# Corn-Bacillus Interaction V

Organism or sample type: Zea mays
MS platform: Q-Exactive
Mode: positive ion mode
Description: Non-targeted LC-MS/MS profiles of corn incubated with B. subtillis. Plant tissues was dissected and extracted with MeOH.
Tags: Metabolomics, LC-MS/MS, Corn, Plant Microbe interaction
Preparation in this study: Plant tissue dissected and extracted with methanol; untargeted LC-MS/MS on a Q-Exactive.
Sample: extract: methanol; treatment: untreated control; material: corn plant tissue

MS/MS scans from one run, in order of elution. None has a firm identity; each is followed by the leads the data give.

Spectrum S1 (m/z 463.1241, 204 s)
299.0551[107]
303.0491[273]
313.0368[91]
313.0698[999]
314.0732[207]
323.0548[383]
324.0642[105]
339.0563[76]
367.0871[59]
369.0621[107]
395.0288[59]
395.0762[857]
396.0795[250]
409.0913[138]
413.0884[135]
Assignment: Tentative composition C22H23O11+. Confidence 0.57.
Peak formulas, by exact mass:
299.0551 C16H11O6+ (C6H12O5 lost)
303.0491 C15H11O7+ (C7H12O4 lost)
313.0698 C17H13O6+ (C5H10O5 lost)
324.0642 C18H12O6+•
369.0621 C19H13O8+ (C3H10O3 lost)
395.0762 C21H15O8+ (CH8O3 lost)
409.0913 C22H17O8+ (3 H2O lost)
413.0884 C21H17O9+ (CH6O2 lost)

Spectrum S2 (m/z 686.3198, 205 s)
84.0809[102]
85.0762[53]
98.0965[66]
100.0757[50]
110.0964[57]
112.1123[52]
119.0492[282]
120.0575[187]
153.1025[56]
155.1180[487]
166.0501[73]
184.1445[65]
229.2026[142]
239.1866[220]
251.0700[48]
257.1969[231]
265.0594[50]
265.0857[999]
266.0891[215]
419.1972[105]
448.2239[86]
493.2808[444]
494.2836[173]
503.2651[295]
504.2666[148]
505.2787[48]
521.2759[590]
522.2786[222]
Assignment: Small ions: 155.1180 C8H15N2O+, 153.1025 C8H13N2O+, 112.1123 C7H14N+, 110.0964 C7H12N+, 98.0965 C6H12N+, 85.0762 C4H9N2+, 84.0809 C5H10N+. Tentative formulas, best first: C38H48N5O3S2+ (score 0.17, explains 100%).

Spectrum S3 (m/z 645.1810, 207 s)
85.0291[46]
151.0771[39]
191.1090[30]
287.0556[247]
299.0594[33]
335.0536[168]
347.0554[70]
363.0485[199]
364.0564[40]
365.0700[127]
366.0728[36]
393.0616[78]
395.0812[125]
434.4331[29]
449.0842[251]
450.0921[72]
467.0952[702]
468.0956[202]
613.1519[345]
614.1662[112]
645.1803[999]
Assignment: Tentative composition C29H34NaO15+. Confidence 0.51.
Peak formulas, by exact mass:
85.0291 C4H5O2+
287.0556 C15H11O6+
299.0594 C7H16NaO11+
347.0554 C20H11O6+
363.0485 C18H12NaO7+
449.0842 C22H18NaO9+ (C7H16O6 lost)
450.0921 C22H19NaO9+•
467.0952 C22H20NaO10+ (C7H14O5 lost)
613.1519 C28H30NaO14+ (CH4O lost)
645.1803 precursor

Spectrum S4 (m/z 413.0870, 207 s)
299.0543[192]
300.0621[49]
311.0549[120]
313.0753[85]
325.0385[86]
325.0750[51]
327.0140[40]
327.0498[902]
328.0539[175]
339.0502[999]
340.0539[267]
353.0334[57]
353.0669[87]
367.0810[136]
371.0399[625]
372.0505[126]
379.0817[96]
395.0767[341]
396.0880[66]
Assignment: Likely formula C21H16O9 ([M+H]+, ion C21H17O9+). Confidence 0.77.
Peak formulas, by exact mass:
299.0543 C16H11O6+ (C5H6O3 lost)
311.0549 C17H11O6+ (C4H6O3 lost)
327.0498 C17H11O7+ (C4H6O2 lost)
339.0502 C18H11O7+ (C3H6O2 lost)
353.0669 C19H13O7+ (C2H4O2 lost)
367.0810 C20H15O7+ (CH2O2 lost)
371.0399 C18H11O9+ (C3H6 lost)
395.0767 C21H15O8+ (H2O lost)

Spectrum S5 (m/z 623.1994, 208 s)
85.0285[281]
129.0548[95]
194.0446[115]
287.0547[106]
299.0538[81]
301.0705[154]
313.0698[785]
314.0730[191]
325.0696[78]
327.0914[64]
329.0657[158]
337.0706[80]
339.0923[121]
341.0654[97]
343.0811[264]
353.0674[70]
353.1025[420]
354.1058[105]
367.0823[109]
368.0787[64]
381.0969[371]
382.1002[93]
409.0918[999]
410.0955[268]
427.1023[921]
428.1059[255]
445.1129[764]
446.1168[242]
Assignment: Likely formula C29H34O15 ([M+H]+, ion C29H35O15+). Confidence 0.77.
Peak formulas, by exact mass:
85.0285 C4H5O2+
129.0548 C6H9O3+
287.0547 C15H11O6+
299.0538 C16H11O6+
301.0705 C16H13O6+
313.0698 C17H13O6+
325.0696 C18H13O6+
327.0914 C11H19O11+
329.0657 C17H13O7+
337.0706 C19H13O6+
339.0923 C12H19O11+
341.0654 C18H13O7+
343.0811 C18H15O7+
353.0674 C19H13O7+
353.1025 C20H17O6+
367.0823 C20H15O7+
381.0969 C21H17O7+
427.1023 C22H19O9+ (C7H16O6 lost)
445.1129 C22H21O10+ (C7H14O5 lost)

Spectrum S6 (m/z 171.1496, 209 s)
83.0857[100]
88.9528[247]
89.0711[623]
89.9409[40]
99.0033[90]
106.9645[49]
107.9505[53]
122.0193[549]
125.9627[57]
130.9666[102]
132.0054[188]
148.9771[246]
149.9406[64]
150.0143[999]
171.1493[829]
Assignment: Tentative composition C9H19N2O+. This spectrum alone may not be enough to confirm it. Much of the strong signal is not assigned to this ion.

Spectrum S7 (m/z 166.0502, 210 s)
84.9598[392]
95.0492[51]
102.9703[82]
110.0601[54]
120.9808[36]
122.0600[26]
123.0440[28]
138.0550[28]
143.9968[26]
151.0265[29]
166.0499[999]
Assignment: Likely calcium adduct ion: CaC2H12N3O3+. Confidence 0.59.

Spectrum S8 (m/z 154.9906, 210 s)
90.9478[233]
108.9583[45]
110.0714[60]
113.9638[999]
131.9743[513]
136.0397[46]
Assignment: Likely inorganic or metal-containing ion. Confidence 0.80.

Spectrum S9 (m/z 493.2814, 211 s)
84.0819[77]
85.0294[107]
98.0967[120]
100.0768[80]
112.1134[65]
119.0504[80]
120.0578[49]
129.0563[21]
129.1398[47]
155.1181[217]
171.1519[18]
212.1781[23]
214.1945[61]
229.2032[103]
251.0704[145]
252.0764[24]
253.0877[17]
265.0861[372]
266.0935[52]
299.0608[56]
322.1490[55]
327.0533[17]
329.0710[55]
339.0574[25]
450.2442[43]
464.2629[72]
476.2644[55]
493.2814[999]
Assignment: Tentatively O=C1C2c3cc(ccc3OC2c2ccc(O)cc2)C2CC(O)=NCCCN1CCCCNCCCN2 or a related isomer (C28H36N4O4, [M+H]+). A better scan would help confirm this. Confidence 0.51.
Candidates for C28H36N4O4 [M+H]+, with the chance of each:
O=C1C2c3cc(ccc3OC2c2ccc(O)cc2)C2CC(O)=NCCCN1CCCCNCCCN2 0.31
O=C1CC2NCCCNCCCCN(CCCN1)C(=O)C=Cc1ccc(O)c(c1)Oc1ccc2cc1 0.11
O=C1CC2NCCCNCCCCN(CCCN1)C(=O)C1c3c(cccc32)OC1c1ccc(O)cc1 0.10
O=C1CC2NCCCCNCCCN(CCCN1)C(=O)C1c3cc2ccc3OC1c1ccc(O)cc1 0.05
none of these 0.43
Peak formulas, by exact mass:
85.0294 C4H5O2+
98.0967 C6H12N+
100.0768 C5H10NO+
120.0578 C8H8O+•
155.1181 C8H15N2O+
229.2032 C11H25N4O+
251.0704 C16H11O3+
265.0861 C17H13O3+
266.0935 C15H12N3O2+
493.2814 precursor

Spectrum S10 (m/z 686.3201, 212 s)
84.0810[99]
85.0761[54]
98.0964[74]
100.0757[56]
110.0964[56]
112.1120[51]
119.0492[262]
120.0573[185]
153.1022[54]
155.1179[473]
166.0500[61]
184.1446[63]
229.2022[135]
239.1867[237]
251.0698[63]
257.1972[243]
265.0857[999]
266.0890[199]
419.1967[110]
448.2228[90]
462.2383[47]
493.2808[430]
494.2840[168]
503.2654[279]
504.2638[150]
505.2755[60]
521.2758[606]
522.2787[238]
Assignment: Small ions: 155.1179 C8H15N2O+, 153.1022 C8H13N2O+, 112.1120 C7H14N+, 110.0964 C7H12N+, 100.0757 C5H10NO+, 98.0964 C6H12N+, 85.0761 C4H9N2+, 84.0810 C5H10N+. Tentative formulas, best first: C38H48N5O3S2+ (score 0.12, explains 100%).

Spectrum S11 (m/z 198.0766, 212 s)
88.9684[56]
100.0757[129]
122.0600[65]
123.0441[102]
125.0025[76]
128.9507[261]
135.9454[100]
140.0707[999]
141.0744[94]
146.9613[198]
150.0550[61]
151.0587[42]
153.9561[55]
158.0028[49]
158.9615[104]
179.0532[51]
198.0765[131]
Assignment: Tentative composition C9H12NO4+. This spectrum alone may not be enough to confirm it. Confidence 0.64.
Peak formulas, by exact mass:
100.0757 C5H10NO+ (C4H2O3 lost)
122.0600 C7H8NO+ (C2H4O3 lost)
123.0441 C7H7O2+ (C2H5NO2 lost)
140.0707 C7H10NO2+ (C2H2O2 lost)
150.0550 C8H8NO2+ (CH4O2 lost)
198.0765 precursor

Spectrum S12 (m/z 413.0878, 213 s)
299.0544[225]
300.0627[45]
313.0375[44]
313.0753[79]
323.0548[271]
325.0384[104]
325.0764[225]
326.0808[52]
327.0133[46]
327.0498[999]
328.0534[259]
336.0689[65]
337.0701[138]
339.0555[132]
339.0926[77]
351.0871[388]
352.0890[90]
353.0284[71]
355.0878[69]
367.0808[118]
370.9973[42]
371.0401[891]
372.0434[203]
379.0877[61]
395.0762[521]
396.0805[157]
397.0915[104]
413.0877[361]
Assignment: Likely formula C21H16O9 ([M+H]+, ion C21H17O9+). A better scan would help confirm this. Confidence 0.72.
Peak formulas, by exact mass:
299.0544 C16H11O6+ (C5H6O3 lost)
323.0548 C18H11O6+ (C3H6O3 lost)
327.0498 C17H11O7+ (C4H6O2 lost)
337.0701 C19H13O6+ (C2H4O3 lost)
351.0871 C20H15O6+ (CH2O3 lost)
367.0808 C20H15O7+ (CH2O2 lost)
371.0401 C18H11O9+ (C3H6 lost)
395.0762 C21H15O8+ (H2O lost)
413.0877 precursor

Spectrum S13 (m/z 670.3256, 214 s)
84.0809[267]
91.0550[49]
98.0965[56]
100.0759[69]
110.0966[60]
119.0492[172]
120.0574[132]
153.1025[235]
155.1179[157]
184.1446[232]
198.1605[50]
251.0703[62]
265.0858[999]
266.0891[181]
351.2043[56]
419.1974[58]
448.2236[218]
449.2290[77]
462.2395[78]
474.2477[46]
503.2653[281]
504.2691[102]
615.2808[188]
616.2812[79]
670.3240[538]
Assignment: Small ions: 155.1179 C8H15N2O+, 153.1025 C8H13N2O+, 110.0966 C7H12N+, 100.0759 C5H10NO+, 98.0965 C6H12N+, 84.0809 C5H10N+. Commonly read as 84.0809 (lysine or pipecolate immonium), though other structures fit.

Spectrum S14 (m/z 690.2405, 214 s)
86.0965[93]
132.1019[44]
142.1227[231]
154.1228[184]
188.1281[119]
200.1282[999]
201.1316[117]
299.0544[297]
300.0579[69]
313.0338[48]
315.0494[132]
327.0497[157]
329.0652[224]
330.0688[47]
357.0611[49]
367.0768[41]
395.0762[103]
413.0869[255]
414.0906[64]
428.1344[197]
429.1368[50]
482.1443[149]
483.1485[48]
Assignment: Small ions: 154.1228 C9H16NO+, 142.1227 C8H16NO+, 86.0965 C5H12N+.

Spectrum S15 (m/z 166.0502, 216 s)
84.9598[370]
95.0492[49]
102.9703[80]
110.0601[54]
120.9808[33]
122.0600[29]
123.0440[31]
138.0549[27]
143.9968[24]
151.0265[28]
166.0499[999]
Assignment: Likely calcium adduct ion: CaC2H12N3O3+. Confidence 0.59.

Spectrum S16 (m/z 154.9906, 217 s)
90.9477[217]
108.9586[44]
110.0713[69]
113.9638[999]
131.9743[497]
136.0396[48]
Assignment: Likely inorganic or metal-containing ion. Confidence 0.80.

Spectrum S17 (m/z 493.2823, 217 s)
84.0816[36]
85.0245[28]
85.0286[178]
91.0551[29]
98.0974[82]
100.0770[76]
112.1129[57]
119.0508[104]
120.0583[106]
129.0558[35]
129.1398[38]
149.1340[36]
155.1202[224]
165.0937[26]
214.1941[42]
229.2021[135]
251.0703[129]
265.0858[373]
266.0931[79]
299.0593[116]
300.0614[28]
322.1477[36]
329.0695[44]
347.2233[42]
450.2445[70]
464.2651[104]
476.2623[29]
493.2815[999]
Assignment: Tentative composition C28H37N4O4+. A better scan would help confirm this. Confidence 0.70.
Candidates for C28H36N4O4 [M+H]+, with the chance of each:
O=C1C2c3cc(ccc3OC2c2ccc(O)cc2)C2CC(O)=NCCCN1CCCCNCCCN2 0.22
O=C1CC2NCCCNCCCCN(CCCN1)C(=O)C=Cc1ccc(O)c(c1)Oc1ccc2cc1 0.07
O=C1CC2NCCCNCCCCN(CCCN1)C(=O)C1c3c(cccc32)OC1c1ccc(O)cc1 0.07
O=C1CC2NCCCCNCCCN(CCCN1)C(=O)C1c3cc2ccc3OC1c1ccc(O)cc1 0.04
none of these 0.60
Peak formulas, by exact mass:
84.0816 C5H10N+
85.0286 C4H5O2+
91.0551 C7H7+
98.0974 C6H12N+
112.1129 C7H14N+
229.2021 C11H25N4O+
251.0703 C16H11O3+
265.0858 C17H13O3+
266.0931 C15H12N3O2+
347.2233 C22H27N4+ (C6H10O4 lost)
493.2815 precursor

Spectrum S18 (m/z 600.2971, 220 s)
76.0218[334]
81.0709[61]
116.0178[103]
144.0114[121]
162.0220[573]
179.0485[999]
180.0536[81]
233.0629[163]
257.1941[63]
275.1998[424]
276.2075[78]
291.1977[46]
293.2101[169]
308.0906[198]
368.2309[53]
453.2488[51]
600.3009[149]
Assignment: Tentative composition C28H46N3O9S+. Confidence 0.64.
Peak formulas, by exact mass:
76.0218 C2H6NS+
81.0709 C6H9+
144.0114 C5H6NO2S+
162.0220 C5H8NO3S+
233.0629 C13H13O2S+
257.1941 C15H29OS+
275.1998 C18H27O2+
276.2075 C16H26N3O+
453.2488 C24H37O8+ (C4H9N3OS lost)
600.3009 precursor

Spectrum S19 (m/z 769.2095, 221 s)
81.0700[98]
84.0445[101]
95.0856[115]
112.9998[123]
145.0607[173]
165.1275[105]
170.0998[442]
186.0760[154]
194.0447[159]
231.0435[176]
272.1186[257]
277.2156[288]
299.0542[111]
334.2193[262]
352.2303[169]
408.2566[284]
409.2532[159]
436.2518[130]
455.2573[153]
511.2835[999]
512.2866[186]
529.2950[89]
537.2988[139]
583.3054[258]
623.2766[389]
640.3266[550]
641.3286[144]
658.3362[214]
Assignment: Small ions: 165.1275 C11H17O+, 145.0607 C5H9N2O3+, 95.0856 C7H11+, 84.0445 C4H6NO+, 81.0700 C6H9+.
